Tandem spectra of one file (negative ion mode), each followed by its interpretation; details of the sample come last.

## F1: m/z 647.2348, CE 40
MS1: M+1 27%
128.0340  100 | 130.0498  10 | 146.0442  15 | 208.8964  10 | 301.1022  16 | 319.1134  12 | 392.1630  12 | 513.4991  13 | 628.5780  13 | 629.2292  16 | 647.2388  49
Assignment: No confident formula. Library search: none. It comes off at 305 s.

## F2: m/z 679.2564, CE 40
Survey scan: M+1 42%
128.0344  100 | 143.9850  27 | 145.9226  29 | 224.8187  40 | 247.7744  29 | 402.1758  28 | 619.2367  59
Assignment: Best ion formula, uncertain: C27H41N4O16-. What was isolated is the M+2 isotope of that ion. It comes off at 305 s.

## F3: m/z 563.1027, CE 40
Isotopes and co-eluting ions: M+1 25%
78.9577  44 (O3P-) | 96.9686  7 (H2O4P-) | 111.0187  100 (C4H3N2O2-) | 225.0182  7 | 298.0156  6 | 382.0317  5 | 452.7650  6 | 525.6436  6 | 563.1028  68 (C19H24N4O14P- precursor)
Assignment: Best ion formula, uncertain: C19H24N4O14P-. This scan alone may not settle the call. Confidence 0.70. It comes off at 303 s.
Ranked candidates for C19H25N4O14P [M-H]-: 22% COC1C(OP(=O)(O)OCC2OC(n3ccc(=O)[nH]c3=O)C(O)C2O)C(CO)OC1n1ccc(=O)[nH]c1=O | 8% COC1C(O)C(COP(=O)(O)OC2C(CO)OC(n3ccc(=O)[nH]c3=O)C2O)OC1n1ccc(=O)[nH]c1=O | 5% COC1C(O)C(COP(=O)(O)OC2C(O)C(CO)OC2n2ccc(=O)[nH]c2=O)OC1n1ccc(=O)[nH]c1=O | 3% O=c1ccn(C2OC(COP(=O)(O)OC3C(CO)OC(n4ccc(=O)[nH]c4=O)C3CO)C(O)C2O)c(=O)[nH]1 | 62% other

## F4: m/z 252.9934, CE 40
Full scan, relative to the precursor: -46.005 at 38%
50.9910  35 | 92.9943  64 (C3F3-) | 96.1059  36 | 104.9945  67 (C4F3-) | 116.9268  50 | 118.9942  38 (C4HF2O2-) | 120.9891  44 (C4F3O-) | 125.0001  100 | 145.0071  59 (C4H2F5-) | 148.9834  47 | 168.9904  90 (C5HF4O2-) | 169.0067  32 | 188.9970  75 (C5H2F5O2-) | 252.9926  86 (C6H3F6O4- precursor)
Assignment: Ion formula C6H3F6O4-; adduct and structure open. Confidence 0.99. It comes off at 303 s.

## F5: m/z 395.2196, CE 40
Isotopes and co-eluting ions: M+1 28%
78.9580  24 (O3P-) | 167.0104  9 (C4H8O5P-) | 227.2008  100 (C14H27O2-) | 377.2538  11 | 395.2197  22 (C18H36O7P- precursor)
Assignment: Ion C18H36O7P-, likely [M-H]- of C18H37O7P; structure open. Confidence 0.76. It comes off at 305 s.
Ranked candidates for C18H37O7P [M-H]-: 23% (2-methoxy-3-phosphonooxypropyl) tetradecanoate, CCCCCCCCCCCCCC(=O)OCC(COP(=O)(O)O)OC | 7% CCCCCCCCCCCCCC(=O)OCC(O)COP(=O)(O)OC (in silico) | 70% other

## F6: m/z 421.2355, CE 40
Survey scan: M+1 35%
78.9579  19 (O3P-) | 81.8796  8 | 84.0752  9 | 152.9943  17 (C3H6O5P-) | 209.9991  9 | 218.2597  72 | 248.1899  9 | 253.2173  100 (C16H29O2-) | 290.9050  9 | 305.7750  10 | 378.8552  10 | 421.2389  34
Assignment: Ion C20H38O7P-, likely [M-H]- of C20H39O7P; structure open. Class: Glycerophospholipids. This scan alone may not settle the call. Confidence 0.90. It comes off at 304 s.
Ranked candidates for C20H39O7P [M-H]-: 16% CCCCCCC=CCCCCCCCC(=O)OCC(O)COP(=O)(O)OC (in silico) | 3% CCCCCCC=CCCCCCCCC(=O)OC(CO)COP(=O)(O)OC (in silico) | 81% other

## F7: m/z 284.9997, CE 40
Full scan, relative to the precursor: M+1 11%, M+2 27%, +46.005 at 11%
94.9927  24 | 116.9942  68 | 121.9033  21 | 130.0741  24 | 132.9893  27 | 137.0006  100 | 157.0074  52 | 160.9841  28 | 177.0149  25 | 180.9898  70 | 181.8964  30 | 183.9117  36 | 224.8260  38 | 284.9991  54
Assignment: Ion C7H4F7O4-, likely [M-H]- of C7H5F7O4; structure open. It comes off at 305 s.

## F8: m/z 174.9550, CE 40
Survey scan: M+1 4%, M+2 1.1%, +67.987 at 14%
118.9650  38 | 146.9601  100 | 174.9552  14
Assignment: Likely inorganic or metal-containing ion. Confidence 0.80. It comes off at 304 s.

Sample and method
Species: Edwardsiella tarda
Mass spectrometer: Agilent 6470A
This injection: treatment: control (no arginine); medium: M9 minimal medium; material: Bacterial cells; strain: ATCC 15947; time: 5 h; chromatography: Normal phase; Agilent ZORBAX Eclipse Plus C18 (100 x 2.1 mm, 3.5 µm)
Title: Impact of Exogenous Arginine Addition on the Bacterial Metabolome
